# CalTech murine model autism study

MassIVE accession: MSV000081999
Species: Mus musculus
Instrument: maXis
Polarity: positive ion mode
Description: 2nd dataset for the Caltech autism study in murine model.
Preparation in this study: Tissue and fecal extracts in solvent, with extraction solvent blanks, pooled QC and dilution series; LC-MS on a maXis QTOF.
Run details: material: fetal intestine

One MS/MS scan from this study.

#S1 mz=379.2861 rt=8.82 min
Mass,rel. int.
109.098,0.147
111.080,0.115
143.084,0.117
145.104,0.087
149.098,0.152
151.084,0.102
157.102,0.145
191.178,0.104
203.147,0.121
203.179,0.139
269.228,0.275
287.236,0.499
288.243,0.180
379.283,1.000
Ion formula probably C23H39O4+. A better scan would help confirm this.
